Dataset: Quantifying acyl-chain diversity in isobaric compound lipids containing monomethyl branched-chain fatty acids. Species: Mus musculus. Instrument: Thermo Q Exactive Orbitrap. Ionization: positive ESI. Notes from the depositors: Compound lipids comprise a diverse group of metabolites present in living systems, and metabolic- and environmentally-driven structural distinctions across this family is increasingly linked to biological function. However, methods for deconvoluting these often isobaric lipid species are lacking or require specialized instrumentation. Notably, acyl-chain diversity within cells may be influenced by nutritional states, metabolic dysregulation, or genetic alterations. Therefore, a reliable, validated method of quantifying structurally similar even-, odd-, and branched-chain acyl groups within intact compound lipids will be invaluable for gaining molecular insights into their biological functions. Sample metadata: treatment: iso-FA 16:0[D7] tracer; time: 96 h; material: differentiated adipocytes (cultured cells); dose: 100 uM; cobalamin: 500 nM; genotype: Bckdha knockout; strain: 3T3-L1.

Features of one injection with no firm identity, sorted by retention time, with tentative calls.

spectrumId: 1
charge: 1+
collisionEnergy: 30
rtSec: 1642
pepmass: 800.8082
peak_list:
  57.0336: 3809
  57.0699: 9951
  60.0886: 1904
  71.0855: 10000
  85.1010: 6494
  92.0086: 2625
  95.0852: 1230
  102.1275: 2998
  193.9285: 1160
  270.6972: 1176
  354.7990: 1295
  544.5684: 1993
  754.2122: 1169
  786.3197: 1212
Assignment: Low-mass fragments fit 102.1275 C6H16N+, 95.0852 C7H11+, 85.1010 C6H13+, 71.0855 C5H11+, 57.0699 C4H9+, 57.0336 C3H5O+. Formula: undetermined. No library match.

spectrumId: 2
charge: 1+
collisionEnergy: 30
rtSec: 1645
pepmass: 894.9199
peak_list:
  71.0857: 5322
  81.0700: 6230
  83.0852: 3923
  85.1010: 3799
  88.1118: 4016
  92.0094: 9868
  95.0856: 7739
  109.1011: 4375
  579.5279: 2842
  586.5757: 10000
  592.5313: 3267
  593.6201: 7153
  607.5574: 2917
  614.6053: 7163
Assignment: Low-mass fragments fit 109.1011 C8H13+, 95.0856 C7H11+, 88.1118 C5H14N+, 85.1010 C6H13+, 83.0852 C6H11+, 81.0700 C6H9+, 71.0857 C5H11+. Formula: undetermined. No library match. The spectrum may be mixed.

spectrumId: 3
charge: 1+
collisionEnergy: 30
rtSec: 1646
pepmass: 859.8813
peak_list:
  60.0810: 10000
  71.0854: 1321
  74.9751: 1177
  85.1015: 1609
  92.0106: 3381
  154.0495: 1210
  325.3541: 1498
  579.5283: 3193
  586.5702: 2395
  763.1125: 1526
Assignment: Low-mass fragments fit 154.0495 C7H8NO3+, 71.0854 C5H11+, 60.0810 C3H10N+. Formula: undetermined. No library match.

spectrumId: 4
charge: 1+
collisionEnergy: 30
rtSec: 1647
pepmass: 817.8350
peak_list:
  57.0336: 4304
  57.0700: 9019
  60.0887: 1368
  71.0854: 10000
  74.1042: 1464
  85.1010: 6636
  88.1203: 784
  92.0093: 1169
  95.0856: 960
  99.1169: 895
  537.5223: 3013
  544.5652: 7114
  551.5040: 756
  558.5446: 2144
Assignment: Low-mass fragments fit 99.1169 C7H15+, 95.0856 C7H11+, 85.1010 C6H13+, 71.0854 C5H11+, 57.0700 C4H9+, 57.0336 C3H5O+. Formula: undetermined. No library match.

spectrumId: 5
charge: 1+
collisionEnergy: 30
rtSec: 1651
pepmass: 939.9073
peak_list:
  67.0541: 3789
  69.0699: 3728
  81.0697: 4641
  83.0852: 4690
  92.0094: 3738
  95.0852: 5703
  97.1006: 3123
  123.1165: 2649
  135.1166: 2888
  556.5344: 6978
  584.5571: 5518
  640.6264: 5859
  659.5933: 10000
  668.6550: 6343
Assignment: Low-mass fragments fit 135.1166 C10H15+, 123.1165 C9H15+, 97.1006 C7H13+, 95.0852 C7H11+, 83.0852 C6H11+, 81.0697 C6H9+, 69.0699 C5H9+, 67.0541 C5H7+. Formula: undetermined. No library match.

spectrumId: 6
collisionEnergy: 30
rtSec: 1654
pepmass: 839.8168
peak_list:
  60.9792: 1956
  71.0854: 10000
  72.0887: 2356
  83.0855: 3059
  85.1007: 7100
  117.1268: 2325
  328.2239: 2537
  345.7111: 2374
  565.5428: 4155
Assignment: Best ion formula, uncertain: C52H107N2O5+.
Chance of each structure for C52H103NO5 [M+NH4]+: CCCCCCCCC(CCCCCCCC)OC(=O)CCCCCCCN(CCO)CCCCCCCC(=O)OC(CCCCCCCC)CCCCCCCC, p=0.39 | other, p=0.61
Peaks: 71.0854 C5H11+ | 83.0855 C6H11+ | 85.1007 C6H13+ | 117.1268 C7H17O+

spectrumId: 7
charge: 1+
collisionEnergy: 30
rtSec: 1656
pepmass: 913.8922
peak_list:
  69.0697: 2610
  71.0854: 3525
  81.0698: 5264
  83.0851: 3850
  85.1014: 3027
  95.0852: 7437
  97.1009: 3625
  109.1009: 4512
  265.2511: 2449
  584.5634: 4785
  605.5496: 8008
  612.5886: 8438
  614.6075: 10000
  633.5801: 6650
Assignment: Low-mass fragments fit 109.1009 C8H13+, 97.1009 C7H13+, 95.0852 C7H11+, 85.1014 C6H13+, 83.0851 C6H11+, 81.0698 C6H9+, 71.0854 C5H11+, 69.0697 C5H9+. Formula: undetermined. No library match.

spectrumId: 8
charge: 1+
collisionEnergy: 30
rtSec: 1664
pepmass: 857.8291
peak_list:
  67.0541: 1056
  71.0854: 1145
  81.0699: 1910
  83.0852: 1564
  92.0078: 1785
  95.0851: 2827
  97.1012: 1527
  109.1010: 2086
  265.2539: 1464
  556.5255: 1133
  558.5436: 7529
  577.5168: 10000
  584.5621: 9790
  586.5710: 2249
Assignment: Low-mass fragments fit 109.1010 C8H13+, 97.1012 C7H13+, 95.0851 C7H11+, 83.0852 C6H11+, 81.0699 C6H9+, 71.0854 C5H11+, 67.0541 C5H7+. Formula: undetermined. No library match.

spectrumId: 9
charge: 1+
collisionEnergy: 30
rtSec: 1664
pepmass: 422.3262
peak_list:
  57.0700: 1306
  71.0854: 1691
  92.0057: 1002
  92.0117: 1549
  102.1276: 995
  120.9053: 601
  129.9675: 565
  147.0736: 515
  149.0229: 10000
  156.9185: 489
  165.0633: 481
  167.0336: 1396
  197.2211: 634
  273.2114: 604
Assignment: Low-mass fragments fit 102.1276 C6H16N+, 71.0854 C5H11+, 57.0700 C4H9+. Formula: undetermined. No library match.

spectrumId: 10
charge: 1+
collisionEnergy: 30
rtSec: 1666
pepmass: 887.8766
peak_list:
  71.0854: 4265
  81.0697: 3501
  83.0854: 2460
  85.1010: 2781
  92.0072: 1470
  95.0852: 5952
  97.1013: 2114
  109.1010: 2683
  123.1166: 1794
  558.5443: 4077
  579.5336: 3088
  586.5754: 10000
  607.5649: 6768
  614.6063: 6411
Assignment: Low-mass fragments fit 123.1166 C9H15+, 109.1010 C8H13+, 97.1013 C7H13+, 95.0852 C7H11+, 85.1010 C6H13+, 83.0854 C6H11+, 81.0697 C6H9+, 71.0854 C5H11+. Formula: undetermined. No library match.

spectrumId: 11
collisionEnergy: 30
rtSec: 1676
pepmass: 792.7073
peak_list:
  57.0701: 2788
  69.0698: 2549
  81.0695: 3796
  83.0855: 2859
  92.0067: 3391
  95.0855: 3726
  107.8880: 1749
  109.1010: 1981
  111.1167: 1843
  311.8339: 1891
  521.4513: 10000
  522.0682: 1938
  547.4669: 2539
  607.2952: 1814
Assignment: The ion is C49H94NO6+.

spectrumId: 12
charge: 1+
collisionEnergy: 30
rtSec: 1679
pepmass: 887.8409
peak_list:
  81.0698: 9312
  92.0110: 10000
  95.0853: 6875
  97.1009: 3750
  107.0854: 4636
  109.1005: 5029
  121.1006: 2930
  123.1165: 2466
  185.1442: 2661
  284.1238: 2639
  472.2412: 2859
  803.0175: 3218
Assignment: Ion C58H111O5+, likely [M+H]+ of C58H110O5; structure open.
Peaks: 81.0698 C6H9+ | 95.0853 C7H11+ | 97.1009 C7H13+ | 107.0854 C8H11+ | 109.1005 C8H13+ | 121.1006 C9H13+ | 123.1165 C9H15+

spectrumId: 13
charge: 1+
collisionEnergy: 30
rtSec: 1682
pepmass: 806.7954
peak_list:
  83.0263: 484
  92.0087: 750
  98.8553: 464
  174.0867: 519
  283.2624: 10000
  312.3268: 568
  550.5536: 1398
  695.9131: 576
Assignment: Best ion formula, uncertain: C52H104NO4+. This ion alone may not settle the call.
Peaks: 283.2624 C18H35O2+ | 550.5536 C36H72NO2+

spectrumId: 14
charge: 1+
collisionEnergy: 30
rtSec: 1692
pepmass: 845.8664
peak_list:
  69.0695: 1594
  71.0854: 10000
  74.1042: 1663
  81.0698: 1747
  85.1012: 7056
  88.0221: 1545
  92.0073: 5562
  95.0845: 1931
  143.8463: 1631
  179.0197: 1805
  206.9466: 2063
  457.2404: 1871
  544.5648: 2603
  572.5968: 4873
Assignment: Low-mass fragments fit 85.1012 C6H13+, 81.0698 C6H9+, 71.0854 C5H11+, 69.0695 C5H9+. Formula: undetermined. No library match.

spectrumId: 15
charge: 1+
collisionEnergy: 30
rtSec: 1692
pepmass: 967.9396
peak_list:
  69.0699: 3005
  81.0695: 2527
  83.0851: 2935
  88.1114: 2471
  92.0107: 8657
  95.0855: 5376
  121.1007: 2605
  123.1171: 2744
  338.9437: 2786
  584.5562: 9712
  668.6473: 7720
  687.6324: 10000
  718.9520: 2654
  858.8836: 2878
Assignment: Low-mass fragments fit 121.1007 C9H13+, 95.0855 C7H11+, 88.1114 C5H14N+, 83.0851 C6H11+, 81.0695 C6H9+, 69.0699 C5H9+. Formula: undetermined. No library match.

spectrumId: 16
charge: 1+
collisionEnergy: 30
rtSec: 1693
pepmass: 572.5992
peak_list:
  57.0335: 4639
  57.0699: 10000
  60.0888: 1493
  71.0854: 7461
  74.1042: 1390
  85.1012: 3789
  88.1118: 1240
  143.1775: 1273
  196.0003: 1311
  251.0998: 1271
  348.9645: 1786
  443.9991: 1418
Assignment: Low-mass fragments fit 88.1118 C5H14N+, 85.1012 C6H13+, 71.0854 C5H11+, 57.0699 C4H9+, 57.0335 C3H5O+. Formula: undetermined. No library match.

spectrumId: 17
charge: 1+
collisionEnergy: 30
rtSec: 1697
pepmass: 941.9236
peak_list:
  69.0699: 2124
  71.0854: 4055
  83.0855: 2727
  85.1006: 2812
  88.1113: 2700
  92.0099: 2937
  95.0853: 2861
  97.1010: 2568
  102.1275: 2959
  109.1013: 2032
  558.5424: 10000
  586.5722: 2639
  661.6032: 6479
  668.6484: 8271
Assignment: Low-mass fragments fit 109.1013 C8H13+, 102.1275 C6H16N+, 97.1010 C7H13+, 95.0853 C7H11+, 88.1113 C5H14N+, 85.1006 C6H13+, 83.0855 C6H11+, 71.0854 C5H11+, 69.0699 C5H9+. Formula: undetermined. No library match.

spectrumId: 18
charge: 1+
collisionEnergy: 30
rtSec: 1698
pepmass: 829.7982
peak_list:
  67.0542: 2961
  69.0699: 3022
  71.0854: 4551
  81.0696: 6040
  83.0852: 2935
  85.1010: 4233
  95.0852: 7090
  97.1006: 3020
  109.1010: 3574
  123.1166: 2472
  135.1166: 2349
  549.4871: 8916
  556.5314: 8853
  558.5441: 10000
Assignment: Low-mass fragments fit 135.1166 C10H15+, 123.1166 C9H15+, 109.1010 C8H13+, 97.1006 C7H13+, 95.0852 C7H11+, 85.1010 C6H13+, 83.0852 C6H11+, 81.0696 C6H9+, 71.0854 C5H11+, 69.0699 C5H9+, 67.0542 C5H7+. Formula: undetermined. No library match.

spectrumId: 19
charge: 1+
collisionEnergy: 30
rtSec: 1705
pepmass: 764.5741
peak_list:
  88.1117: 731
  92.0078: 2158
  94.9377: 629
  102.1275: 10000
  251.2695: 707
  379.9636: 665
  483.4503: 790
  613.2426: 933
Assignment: Low-mass fragments fit 102.1275 C6H16N+, 88.1117 C5H14N+. Formula: undetermined. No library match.

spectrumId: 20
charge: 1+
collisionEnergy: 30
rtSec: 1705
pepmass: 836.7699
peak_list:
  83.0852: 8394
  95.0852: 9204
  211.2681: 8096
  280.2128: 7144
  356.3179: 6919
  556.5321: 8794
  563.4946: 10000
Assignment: Best ion formula, uncertain: C52H102NO6+.

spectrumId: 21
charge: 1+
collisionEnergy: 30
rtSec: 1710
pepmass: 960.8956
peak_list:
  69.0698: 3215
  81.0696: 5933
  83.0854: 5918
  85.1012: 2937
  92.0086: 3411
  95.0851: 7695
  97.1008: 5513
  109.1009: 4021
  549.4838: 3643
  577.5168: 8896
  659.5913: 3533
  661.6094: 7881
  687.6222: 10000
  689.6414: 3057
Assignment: The ion is C61H118NO6+. Class: Glycerolipids.
Peaks: 69.0698 C5H9+ | 81.0696 C6H9+ | 83.0854 C6H11+ | 85.1012 C6H13+ | 95.0851 C7H11+ | 97.1008 C7H13+ | 109.1009 C8H13+ | 577.5168 C37H69O4+ | 661.6094 C43H81O4+ | 689.6414 C45H85O4+

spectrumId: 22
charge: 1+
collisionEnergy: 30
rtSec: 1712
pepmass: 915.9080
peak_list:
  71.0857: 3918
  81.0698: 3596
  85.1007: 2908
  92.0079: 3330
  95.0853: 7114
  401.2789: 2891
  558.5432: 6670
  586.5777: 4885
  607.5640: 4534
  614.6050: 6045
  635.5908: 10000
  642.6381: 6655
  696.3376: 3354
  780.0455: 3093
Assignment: Low-mass fragments fit 95.0853 C7H11+, 85.1007 C6H13+, 81.0698 C6H9+, 71.0857 C5H11+. Formula: undetermined. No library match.

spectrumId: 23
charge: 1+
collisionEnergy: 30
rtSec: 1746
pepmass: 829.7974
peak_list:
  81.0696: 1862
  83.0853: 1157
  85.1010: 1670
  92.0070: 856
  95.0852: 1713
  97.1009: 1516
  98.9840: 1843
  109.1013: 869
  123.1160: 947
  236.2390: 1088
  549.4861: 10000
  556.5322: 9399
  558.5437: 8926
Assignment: Low-mass fragments fit 123.1160 C9H15+, 109.1013 C8H13+, 97.1009 C7H13+, 95.0852 C7H11+, 85.1010 C6H13+, 83.0853 C6H11+, 81.0696 C6H9+. Formula: undetermined. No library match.

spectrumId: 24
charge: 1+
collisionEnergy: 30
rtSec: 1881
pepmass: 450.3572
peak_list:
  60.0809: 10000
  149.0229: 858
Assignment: The ion is C27H48NO4+. A better scan would help confirm this.
Peaks: 60.0809 C3H10N+ | 149.0229 C8H5O3+
